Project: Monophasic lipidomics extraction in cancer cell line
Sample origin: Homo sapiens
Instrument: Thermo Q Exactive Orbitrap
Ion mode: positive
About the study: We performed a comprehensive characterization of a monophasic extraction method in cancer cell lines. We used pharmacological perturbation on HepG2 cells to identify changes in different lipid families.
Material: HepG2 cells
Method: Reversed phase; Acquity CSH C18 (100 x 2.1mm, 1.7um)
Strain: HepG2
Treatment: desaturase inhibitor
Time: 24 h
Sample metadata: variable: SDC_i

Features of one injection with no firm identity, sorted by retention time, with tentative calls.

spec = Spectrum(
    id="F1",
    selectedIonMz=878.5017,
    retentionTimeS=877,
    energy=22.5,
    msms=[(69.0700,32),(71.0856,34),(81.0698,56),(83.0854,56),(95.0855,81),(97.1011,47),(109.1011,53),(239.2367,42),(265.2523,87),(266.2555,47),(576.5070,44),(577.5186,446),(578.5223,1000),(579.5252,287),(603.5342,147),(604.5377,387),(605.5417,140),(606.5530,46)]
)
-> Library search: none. Formula: undetermined. By mass alone: 109.1011 C8H13+, 95.0855 C7H11+, 83.0854 C6H11+, 81.0698 C6H9+. The spectrum may be mixed.

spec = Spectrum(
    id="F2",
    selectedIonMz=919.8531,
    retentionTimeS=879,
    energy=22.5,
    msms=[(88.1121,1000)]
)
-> Tentative composition C58H112NO6+. The selected precursor is its M+1 isotope peak.

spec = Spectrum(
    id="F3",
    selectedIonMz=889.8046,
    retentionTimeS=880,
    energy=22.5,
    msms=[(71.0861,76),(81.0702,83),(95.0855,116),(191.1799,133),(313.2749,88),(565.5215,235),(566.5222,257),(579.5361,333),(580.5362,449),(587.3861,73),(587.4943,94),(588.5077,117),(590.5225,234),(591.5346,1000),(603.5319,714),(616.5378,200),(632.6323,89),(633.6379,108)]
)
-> Tentative composition C56H106NO6+.

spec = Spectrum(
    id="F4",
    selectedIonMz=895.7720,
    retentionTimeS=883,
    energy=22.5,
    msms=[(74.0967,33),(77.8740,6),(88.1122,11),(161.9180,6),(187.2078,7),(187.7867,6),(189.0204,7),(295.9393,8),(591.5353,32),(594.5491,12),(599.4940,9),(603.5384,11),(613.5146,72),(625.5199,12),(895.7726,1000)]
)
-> Tentative composition C56H104NaO6+.
Assigned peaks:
613.5146 C38H70NaO4+
625.5199 C39H70NaO4+
895.7726 C56H104NaO6+ precursor

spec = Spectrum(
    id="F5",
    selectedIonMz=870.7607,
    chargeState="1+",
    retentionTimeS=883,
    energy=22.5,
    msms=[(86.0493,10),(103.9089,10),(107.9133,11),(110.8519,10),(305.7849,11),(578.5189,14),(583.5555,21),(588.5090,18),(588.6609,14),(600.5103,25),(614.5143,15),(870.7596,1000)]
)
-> Tentative composition C56H101O6+. The selected precursor is its M+1 isotope peak.

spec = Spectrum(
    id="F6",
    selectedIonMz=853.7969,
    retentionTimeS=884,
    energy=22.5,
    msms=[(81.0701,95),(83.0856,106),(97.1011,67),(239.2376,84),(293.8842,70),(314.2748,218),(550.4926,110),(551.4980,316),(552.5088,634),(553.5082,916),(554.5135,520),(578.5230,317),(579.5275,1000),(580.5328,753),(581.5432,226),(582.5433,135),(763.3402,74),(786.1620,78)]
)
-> The ion is C52H105N2O6+. Another ion of the same compound would help confirm this.
Assigned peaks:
81.0701 C6H9+
83.0856 C6H11+
97.1011 C7H13+
239.2376 C16H31O+
554.5135 C34H68NO4+
580.5328 C36H70NO4+
582.5433 C36H72NO4+

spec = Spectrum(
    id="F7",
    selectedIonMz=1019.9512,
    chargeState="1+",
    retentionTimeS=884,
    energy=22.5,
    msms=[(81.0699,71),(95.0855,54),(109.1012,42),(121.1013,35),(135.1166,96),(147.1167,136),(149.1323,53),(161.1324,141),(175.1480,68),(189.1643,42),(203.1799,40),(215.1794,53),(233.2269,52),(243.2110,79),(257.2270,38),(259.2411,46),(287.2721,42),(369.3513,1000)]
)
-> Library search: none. Formula: undetermined. By mass alone: 161.1324 C12H17+, 149.1323 C11H17+, 147.1167 C11H15+, 135.1166 C10H15+, 95.0855 C7H11+, 81.0699 C6H9+.

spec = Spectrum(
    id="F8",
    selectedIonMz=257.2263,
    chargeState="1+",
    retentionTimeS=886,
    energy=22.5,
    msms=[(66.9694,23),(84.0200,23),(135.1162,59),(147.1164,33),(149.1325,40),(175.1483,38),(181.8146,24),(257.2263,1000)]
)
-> Tentative composition C19H29+.
Assigned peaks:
135.1162 C10H15+
147.1164 C11H15+
149.1325 C11H17+
175.1483 C13H19+ (loss of C6H10)
257.2263 C19H29+ precursor

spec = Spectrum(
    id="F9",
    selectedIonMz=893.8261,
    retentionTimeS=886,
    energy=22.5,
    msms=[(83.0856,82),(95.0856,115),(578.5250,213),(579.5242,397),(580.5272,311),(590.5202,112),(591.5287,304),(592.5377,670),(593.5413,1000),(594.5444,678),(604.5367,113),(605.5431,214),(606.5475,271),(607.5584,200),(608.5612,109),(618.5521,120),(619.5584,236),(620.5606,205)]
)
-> The ion is C55H109N2O6+. Another ion of the same compound would help confirm this.
Assigned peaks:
83.0856 C6H11+
95.0856 C7H11+
580.5272 C36H70NO4+
591.5287 C33H71N2O6+
594.5444 C37H72NO4+
605.5431 C34H73N2O6+
606.5475 C38H72NO4+
608.5612 C38H74NO4+
619.5584 C35H75N2O6+
620.5606 C39H74NO4+

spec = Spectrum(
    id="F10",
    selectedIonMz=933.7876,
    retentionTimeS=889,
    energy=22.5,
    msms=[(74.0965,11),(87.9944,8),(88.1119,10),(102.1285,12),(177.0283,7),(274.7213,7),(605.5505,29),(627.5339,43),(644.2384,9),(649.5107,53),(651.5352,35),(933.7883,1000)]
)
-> The ion is C59H106NaO6+. Another ion of the same compound would help confirm this.

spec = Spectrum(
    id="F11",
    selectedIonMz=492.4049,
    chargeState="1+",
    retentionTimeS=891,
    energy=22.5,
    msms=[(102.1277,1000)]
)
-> Tentative composition C30H54NO4+.
Assigned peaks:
102.1277 C6H16N+

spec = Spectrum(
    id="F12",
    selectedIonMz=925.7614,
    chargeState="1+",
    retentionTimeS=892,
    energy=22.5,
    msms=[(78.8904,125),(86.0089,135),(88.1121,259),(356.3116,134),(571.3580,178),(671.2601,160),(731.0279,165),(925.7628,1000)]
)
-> Tentative composition C57H106KO6+. Another ion of the same compound would help confirm this. Much of the strong signal is not assigned to this ion.

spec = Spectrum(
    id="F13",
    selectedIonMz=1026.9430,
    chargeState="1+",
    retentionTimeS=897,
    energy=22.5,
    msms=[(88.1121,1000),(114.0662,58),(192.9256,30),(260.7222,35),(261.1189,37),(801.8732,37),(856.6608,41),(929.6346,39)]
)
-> Tentative composition C66H124NO6+.

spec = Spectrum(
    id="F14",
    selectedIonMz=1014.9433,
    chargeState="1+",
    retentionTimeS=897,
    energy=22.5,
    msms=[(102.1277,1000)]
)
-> Tentative composition C65H124NO6+.

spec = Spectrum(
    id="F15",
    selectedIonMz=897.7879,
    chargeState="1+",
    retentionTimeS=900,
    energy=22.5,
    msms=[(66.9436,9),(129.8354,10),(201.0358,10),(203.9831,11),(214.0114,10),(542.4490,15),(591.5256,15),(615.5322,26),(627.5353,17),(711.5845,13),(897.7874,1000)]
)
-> The ion is C56H106NaO6+. Another ion of the same compound would help confirm this.

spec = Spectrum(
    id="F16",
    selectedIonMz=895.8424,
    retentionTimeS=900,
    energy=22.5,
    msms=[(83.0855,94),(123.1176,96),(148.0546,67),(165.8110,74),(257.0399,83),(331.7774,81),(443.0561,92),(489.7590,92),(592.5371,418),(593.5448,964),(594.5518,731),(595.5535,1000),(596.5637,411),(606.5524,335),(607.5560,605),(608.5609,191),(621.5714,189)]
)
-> The ion is C55H111N2O6+. Another ion of the same compound would help confirm this.

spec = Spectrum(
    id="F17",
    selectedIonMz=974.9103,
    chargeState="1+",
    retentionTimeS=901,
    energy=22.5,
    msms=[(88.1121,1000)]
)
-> Tentative composition C62H120NO6+. Likely class: Glycerolipids.

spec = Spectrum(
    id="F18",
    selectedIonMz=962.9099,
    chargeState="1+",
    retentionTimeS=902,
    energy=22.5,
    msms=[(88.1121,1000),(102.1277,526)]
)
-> Tentative composition C61H120NO6+.

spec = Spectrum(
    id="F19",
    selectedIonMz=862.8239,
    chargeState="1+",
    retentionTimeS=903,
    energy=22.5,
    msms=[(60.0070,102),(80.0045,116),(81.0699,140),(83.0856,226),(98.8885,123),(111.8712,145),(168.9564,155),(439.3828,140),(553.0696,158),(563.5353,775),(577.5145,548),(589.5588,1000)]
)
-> The ion is C55H108NO5+. A better scan would help confirm this.

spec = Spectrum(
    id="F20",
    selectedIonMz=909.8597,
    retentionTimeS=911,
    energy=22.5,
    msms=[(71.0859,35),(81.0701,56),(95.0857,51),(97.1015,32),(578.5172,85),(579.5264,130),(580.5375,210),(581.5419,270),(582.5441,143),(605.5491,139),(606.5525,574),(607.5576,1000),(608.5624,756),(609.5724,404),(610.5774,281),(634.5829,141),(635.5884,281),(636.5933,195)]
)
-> The ion is C56H113N2O6+. Another ion of the same compound would help confirm this.

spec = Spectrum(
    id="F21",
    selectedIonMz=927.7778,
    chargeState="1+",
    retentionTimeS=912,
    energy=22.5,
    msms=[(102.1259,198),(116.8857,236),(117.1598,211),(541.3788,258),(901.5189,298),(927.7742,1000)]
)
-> The ion is C57H108KO6+. Another ion of the same compound would help confirm this. Much of the strong signal is not assigned to this ion.

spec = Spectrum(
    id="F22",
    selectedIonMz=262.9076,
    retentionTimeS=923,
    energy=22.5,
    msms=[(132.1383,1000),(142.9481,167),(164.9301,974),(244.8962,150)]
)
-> Reads as inorganic or metal-containing ion.

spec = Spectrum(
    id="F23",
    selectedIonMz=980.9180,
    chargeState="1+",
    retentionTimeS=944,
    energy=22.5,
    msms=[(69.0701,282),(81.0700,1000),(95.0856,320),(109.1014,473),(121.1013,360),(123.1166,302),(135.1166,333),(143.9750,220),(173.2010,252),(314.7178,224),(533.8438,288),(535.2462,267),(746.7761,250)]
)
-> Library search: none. Formula: undetermined. By mass alone: 173.2010 C10H25N2+, 135.1166 C10H15+, 123.1166 C9H15+, 121.1013 C9H13+, 109.1014 C8H13+, 95.0856 C7H11+, 81.0700 C6H9+, 69.0701 C5H9+.

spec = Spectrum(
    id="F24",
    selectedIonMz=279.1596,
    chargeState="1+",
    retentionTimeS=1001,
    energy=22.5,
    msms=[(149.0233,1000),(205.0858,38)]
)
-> Ion C16H23O4+, likely [M+H]+ of C16H22O4; structure open.
Candidates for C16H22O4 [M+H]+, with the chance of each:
Dibutyl phthalate, CCCCOC(=O)c1ccccc1C(=O)OCCCC 0.44
Diisobutyl phthalate, CC(C)COC(=O)c1ccccc1C(=O)OCC(C)C 0.08
Butyl isobutyl phthalate, CCCCOC(=O)c1ccccc1C(=O)OCC(C)C 0.06
Octyl hydrogen phthalate, CCCCCCCCOC(=O)c1ccccc1C(=O)O 0.04
other 0.38
Assigned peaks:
149.0233 C8H5O3+

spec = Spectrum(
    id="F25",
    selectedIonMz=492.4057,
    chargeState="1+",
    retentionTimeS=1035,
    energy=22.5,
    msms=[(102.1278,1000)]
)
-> Tentative composition C30H54NO4+.
Assigned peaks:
102.1278 C6H16N+
